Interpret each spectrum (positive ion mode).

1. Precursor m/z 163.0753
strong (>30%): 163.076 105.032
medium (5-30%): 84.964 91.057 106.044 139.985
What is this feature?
Tentative composition C10H11O2+. RT 293 s.

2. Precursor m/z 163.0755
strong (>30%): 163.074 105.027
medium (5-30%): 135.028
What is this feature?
Ion formula C10H11O2+; adduct and structure open. This scan alone may not settle the call. RT 327 s.

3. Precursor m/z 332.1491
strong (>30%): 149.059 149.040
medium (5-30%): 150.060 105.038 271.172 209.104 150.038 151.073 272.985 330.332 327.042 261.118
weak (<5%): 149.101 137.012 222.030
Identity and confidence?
Tentative composition C18H22NO5+. This scan alone may not settle the call. Estimated probability 0.82. RT 356 s.

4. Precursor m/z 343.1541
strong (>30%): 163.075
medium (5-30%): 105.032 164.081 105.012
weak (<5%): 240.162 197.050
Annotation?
[M+H]+ of C20H22O5, probably Di(propylene glycol) dibenzoate, CC(COCC(C)OC(=O)c1ccccc1)OC(=O)c1ccccc1. This scan alone may not settle the call. Estimated probability 0.72. RT 287 s.
Candidates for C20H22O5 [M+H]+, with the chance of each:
Di(propylene glycol) dibenzoate, CC(COCC(C)OC(=O)c1ccccc1)OC(=O)c1ccccc1 72%
2-(2-benzoyloxypropoxy)propyl benzoate, CC(COC(=O)c1ccccc1)OCC(C)OC(=O)c1ccccc1 6%
3-(3-benzoyloxypropoxy)propyl benzoate, O=C(OCCCOCCCOC(=O)c1ccccc1)c1ccccc1 6%
none of these 16%

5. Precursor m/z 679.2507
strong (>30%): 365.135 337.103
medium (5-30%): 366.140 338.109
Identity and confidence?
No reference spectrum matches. Tentative formulas, best first: C40H39O10+ (score 0.21, explains 96%). RT 304 s.

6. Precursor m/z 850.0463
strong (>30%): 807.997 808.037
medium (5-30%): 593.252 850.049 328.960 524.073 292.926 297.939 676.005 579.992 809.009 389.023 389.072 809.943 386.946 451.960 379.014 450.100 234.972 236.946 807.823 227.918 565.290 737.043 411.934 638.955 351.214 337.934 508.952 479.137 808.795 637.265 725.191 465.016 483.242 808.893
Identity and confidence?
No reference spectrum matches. No formula scored well. Neutral losses: C2H2O to 808.037, C3H6 to 807.997. RT 329 s.

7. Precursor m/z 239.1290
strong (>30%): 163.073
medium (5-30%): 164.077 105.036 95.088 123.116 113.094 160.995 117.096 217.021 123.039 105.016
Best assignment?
Ion formula C13H19O4+; adduct and structure open. This scan alone may not settle the call. Much of the strong signal is not assigned to this ion. RT 311 s.

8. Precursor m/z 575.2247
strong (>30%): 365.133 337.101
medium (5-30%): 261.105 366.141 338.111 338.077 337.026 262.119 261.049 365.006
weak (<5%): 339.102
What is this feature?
C31H36NaO9+; most likely C31H36O9 as [M+Na]+. No structure assigned. This scan alone may not settle the call. Estimated probability 0.74. RT 300 s.

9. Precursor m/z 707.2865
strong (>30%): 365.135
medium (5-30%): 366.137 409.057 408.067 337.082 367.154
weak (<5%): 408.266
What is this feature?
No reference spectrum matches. No formula scored well. RT 333 s.

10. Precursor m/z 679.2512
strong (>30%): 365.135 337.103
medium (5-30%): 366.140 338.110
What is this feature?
C38H40NaO10+; most likely C19H20O5 as [2M+Na]+. No structure assigned. Another ion of the same compound would help confirm this. Estimated probability 0.83. RT 334 s.

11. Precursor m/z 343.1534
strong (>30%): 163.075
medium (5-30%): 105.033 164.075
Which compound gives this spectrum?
[M+H]+ of C20H22O5; probably Di(propylene glycol) dibenzoate, CC(COCC(C)OC(=O)c1ccccc1)OC(=O)c1ccccc1 or a near isomer. This scan alone may not settle the call. Estimated probability 0.70. RT 318 s.
Candidates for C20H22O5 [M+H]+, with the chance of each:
Di(propylene glycol) dibenzoate, CC(COCC(C)OC(=O)c1ccccc1)OC(=O)c1ccccc1 44%
2-(2-benzoyloxypropoxy)propyl benzoate, CC(COC(=O)c1ccccc1)OCC(C)OC(=O)c1ccccc1 8%
3-(3-benzoyloxypropoxy)propyl benzoate, O=C(OCCCOCCCOC(=O)c1ccccc1)c1ccccc1 6%
none of these 42%

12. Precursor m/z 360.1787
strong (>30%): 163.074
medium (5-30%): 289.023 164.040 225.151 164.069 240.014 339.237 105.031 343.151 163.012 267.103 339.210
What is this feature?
Tentative composition C20H26NO5+. This scan alone may not settle the call. Estimated probability 0.84. RT 316 s.

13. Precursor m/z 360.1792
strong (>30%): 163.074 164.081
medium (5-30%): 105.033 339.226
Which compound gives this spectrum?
[M+NH4]+ of C20H22O5; probably Di(propylene glycol) dibenzoate, CC(COCC(C)OC(=O)c1ccccc1)OC(=O)c1ccccc1 or a near isomer. Class: Benzene and substituted derivatives. This scan alone may not settle the call. Estimated probability 0.79. RT 346 s.
Candidates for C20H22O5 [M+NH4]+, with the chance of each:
Di(propylene glycol) dibenzoate, CC(COCC(C)OC(=O)c1ccccc1)OC(=O)c1ccccc1 46%
2-(2-benzoyloxypropoxy)propyl benzoate, CC(COC(=O)c1ccccc1)OCC(C)OC(=O)c1ccccc1 19%
2-(1-benzoyloxypropan-2-yloxy)propyl benzoate, CC(COC(=O)c1ccccc1)OC(C)COC(=O)c1ccccc1 9%
3-(3-benzoyloxypropoxy)propyl benzoate, O=C(OCCCOCCCOC(=O)c1ccccc1)c1ccccc1 8%
none of these 18%

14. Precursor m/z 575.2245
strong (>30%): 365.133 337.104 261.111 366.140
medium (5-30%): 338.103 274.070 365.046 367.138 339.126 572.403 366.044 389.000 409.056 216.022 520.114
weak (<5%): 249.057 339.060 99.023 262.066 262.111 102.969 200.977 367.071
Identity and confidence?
C31H36NaO9+; most likely C31H36O9 as [M+Na]+. No structure assigned. Estimated probability 0.76. RT 333 s.

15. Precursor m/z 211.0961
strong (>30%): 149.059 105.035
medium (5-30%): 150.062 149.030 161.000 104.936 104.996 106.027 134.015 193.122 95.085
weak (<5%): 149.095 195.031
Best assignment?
[M+H]+ of C11H14O4, probably 2-(2-Hydroxyethoxy)ethyl benzoate, O=C(OCCOCCO)c1ccccc1. Class: Benzene and substituted derivatives. This scan alone may not settle the call. Estimated probability 0.76. RT 327 s.
Candidates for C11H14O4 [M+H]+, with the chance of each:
2-(2-Hydroxyethoxy)ethyl benzoate, O=C(OCCOCCO)c1ccccc1 76%
none of these 24%

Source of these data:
MS platform: maXis
Run type: blank
Method: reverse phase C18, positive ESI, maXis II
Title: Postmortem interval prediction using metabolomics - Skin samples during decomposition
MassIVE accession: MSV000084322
